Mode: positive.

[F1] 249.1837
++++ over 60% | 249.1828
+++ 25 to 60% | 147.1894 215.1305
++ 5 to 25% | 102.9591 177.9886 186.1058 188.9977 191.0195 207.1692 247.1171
Best ion formula, uncertain: C14H26NaO2+. Another ion of the same compound would help confirm this. Much of the strong signal is not assigned to this ion. Elutes at 6.6 min.

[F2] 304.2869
++++ over 60% | 286.2748 [C17H36NO2+ (H2O lost)] 304.2854 [C17H38NO3+ precursor]
+++ 25 to 60% | 268.2630 [C17H34NO+ (2 H2O lost)]
++ 5 to 25% | 95.0863 [C7H11+] 97.9662 106.0515 137.0595 144.8660 185.1105 229.1142 231.0765 231.9698 238.2521 [C16H32N+ (CH6O3 lost)] 239.2833 240.2664 [C16H34N+ (CH2O2 + H2O lost)] 244.9971 251.2391 [C17H31O+ (2 H2O + NH3 lost)] 252.2397 256.2584 269.2671 287.2841 288.2852 301.0964
+ up to 5% | 151.0070 165.9480 221.2302 270.2753 287.2055
Best ion formula, uncertain: C17H38NO3+. Estimated probability 0.84. Elutes at 5.1 min.

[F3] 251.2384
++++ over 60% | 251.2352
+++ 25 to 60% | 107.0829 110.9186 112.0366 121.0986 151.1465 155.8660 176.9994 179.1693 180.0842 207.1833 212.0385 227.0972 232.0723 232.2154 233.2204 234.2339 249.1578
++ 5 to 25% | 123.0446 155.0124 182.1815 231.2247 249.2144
Best ion formula, uncertain: C17H31O+. A better scan would help confirm this. Much of the strong signal is not assigned to this ion. Elutes at 7.7 min.

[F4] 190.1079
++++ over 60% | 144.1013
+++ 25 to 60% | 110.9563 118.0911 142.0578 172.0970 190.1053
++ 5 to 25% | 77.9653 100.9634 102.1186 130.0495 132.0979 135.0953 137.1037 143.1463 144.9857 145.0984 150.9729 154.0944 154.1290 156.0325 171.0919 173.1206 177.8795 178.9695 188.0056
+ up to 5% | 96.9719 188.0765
The ion is C8H16NO4+. Much of the strong signal is not assigned to this ion. Elutes at 2.1 min.

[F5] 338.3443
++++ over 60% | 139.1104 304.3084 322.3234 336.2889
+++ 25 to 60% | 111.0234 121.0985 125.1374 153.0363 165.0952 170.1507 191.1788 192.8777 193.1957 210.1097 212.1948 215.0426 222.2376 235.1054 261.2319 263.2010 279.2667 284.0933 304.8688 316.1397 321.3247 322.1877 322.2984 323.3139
Best ion formula, uncertain: C22H44NO+. A better scan would help confirm this. Much of the strong signal is not assigned to this ion. Elutes at 7.3 min.

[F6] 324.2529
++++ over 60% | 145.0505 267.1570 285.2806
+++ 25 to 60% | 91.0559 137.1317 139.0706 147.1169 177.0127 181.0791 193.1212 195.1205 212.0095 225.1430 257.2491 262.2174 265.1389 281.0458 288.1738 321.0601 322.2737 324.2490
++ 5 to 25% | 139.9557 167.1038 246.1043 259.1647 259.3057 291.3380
Best ion formula, uncertain: C17H35NNaO3+. Another ion of the same compound would help confirm this. Much of the strong signal is not assigned to this ion. Elutes at 4.7 min.

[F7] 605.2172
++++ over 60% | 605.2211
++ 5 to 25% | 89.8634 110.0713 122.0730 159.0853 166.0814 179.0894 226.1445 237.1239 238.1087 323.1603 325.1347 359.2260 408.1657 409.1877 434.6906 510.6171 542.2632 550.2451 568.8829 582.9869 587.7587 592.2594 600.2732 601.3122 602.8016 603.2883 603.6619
Best ion formula, uncertain: C28H38NaO13+. Another ion of the same compound would help confirm this. Much of the strong signal is not assigned to this ion. Elutes at 2.8 min.

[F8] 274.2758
++++ over 60% | 256.2621 [C16H34NO+ (H2O lost)]
+++ 25 to 60% | 274.2734 [C16H36NO2+ precursor]
++ 5 to 25% | 111.1115 116.9040 137.1340 [C10H17+] 144.1123 155.0421 165.9915 167.1011 169.1501 172.8509 188.0765 192.9883 201.1941 208.0837 213.0016 215.0923 226.2617 229.1382 238.2516 [C16H32N+ (2 H2O lost)] 239.2497 257.2664 272.2800
+ up to 5% | 109.0971 171.1387 255.1655 259.2382 272.0732
Best ion formula, uncertain: C16H36NO2+. Estimated probability 0.58. Elutes at 5.2 min.

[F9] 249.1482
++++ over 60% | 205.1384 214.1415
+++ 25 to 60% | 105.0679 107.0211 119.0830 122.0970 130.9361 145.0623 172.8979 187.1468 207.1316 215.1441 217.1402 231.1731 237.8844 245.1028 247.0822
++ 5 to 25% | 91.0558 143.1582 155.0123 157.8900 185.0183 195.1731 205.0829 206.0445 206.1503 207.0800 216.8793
Best ion formula, uncertain: C13H22NaO3+. Another ion of the same compound would help confirm this. Much of the strong signal is not assigned to this ion. Elutes at 5.3 min.

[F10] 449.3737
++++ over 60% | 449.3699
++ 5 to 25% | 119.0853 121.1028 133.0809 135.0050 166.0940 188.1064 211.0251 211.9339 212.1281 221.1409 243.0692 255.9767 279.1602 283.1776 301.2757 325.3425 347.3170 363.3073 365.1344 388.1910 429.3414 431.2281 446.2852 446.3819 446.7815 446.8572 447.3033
Best ion formula, uncertain: C27H49N2O3+. Elutes at 6.5 min.

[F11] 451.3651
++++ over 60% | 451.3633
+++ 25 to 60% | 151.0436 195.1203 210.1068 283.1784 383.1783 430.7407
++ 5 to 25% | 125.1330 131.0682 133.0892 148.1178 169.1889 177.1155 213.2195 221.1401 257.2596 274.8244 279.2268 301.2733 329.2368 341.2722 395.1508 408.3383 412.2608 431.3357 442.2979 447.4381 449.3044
Best ion formula, uncertain: C24H51O7+. A better scan would help confirm this. Much of the strong signal is not assigned to this ion. Elutes at 6.8 min.

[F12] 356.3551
++++ over 60% | 338.3419 [C22H44NO+ (H2O lost)]
++ 5 to 25% | 117.9349 131.1616 137.1362 143.0915 191.1871 212.2035 220.2128 221.2270 226.2521 [C15H32N+] 235.2458 239.1415 240.2292 249.2613 264.2385 267.2558 295.2916 303.3023 [C22H39+ (2 H2O + NH3 lost)] 304.3054 313.2827 321.2524 321.3127 [C22H41O+ (H2O + NH3 lost)] 322.3197 339.2954 339.3438 340.3447 341.6935 354.2729
Best ion formula, uncertain: C22H46NO2+. A better scan would help confirm this. Estimated probability 0.85. Elutes at 7.3 min.

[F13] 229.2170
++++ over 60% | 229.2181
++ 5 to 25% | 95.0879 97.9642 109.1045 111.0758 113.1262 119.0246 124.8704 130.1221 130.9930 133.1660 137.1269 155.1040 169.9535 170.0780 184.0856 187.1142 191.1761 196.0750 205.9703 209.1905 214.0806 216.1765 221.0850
Best ion formula, uncertain: C14H29O2+. A better scan would help confirm this. Much of the strong signal is not assigned to this ion. Elutes at 7.0 min.

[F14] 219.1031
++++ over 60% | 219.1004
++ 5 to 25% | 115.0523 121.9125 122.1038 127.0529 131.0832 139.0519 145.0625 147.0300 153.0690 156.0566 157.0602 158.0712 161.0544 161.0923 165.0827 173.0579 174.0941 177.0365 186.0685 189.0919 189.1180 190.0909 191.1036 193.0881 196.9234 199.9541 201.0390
Best ion formula, uncertain: C13H15O3+. A better scan would help confirm this. Elutes at 2.8 min.

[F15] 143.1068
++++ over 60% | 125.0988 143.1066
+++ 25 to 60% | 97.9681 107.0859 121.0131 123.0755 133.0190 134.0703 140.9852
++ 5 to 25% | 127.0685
Likely formula C8H14O2 ([M+H]+, ion C8H15O2+). Elutes at 1.3 min.

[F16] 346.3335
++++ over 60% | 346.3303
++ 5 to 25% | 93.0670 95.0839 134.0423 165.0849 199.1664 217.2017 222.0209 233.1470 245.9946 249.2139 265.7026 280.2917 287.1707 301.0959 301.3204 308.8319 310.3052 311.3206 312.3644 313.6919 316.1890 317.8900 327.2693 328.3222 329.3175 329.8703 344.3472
Best ion formula, uncertain: C20H44NO3+. A better scan would help confirm this. Elutes at 5.9 min.

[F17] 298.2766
++++ over 60% | 280.2632 [C18H34NO+ (H2O lost)]
+++ 25 to 60% | 298.2729 [C18H36NO2+ precursor]
++ 5 to 25% | 110.1026 119.8949 123.0688 133.0970 135.1174 [C10H15+] 142.1835 150.8871 161.1326 [C12H17+] 166.1556 196.2032 197.1885 [C13H25O+] 203.0048 230.0699 235.2335 237.0856 246.1290 248.2389 [C17H30N+ (CH6O2 lost)] 250.1922 250.2519 [C17H32N+ (CH4O2 lost)] 257.2476 [C16H33O2+ (C2H3N lost)] 268.2813 278.2376 278.2609 279.1285 281.2644 289.2387
Best ion formula, uncertain: C18H36NO2+. Estimated probability 0.81. Elutes at 4.9 min.

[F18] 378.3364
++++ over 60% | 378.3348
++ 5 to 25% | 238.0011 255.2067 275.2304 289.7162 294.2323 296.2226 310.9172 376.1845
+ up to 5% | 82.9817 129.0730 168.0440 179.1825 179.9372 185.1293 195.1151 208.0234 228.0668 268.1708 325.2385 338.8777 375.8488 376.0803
Best ion formula, uncertain: C22H45NNaO2+. Another ion of the same compound would help confirm this. Elutes at 7.3 min.

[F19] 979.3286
++++ over 60% | 501.1579
++ 5 to 25% | 123.1571 131.9034 154.0622 185.0806 [C9H13O4+] 194.0514 198.9896 205.0743 206.0531 209.0781 [C9H14NaO4+] 386.0412 436.8588 450.0435 455.1229 462.9701 470.2138 496.2115 497.2068 501.0378 502.1620 503.1679 595.9747 785.0225 860.8210 867.2972 903.7119 921.9936 967.7172
Likely formula C20H30O13 ([2M+Na]+, ion C40H60NaO26+). Another ion of the same compound would help confirm this. Estimated probability 0.74. Elutes at 2.3 min.

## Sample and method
Source: Homo sapiens
Acquired on: maXis
Study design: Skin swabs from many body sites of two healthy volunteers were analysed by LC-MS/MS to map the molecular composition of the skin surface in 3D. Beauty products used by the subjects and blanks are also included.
Extract: ethanol-water (1:1)
Method: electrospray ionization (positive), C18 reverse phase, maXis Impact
Material: skin swab
Clinical group: healthy
Study: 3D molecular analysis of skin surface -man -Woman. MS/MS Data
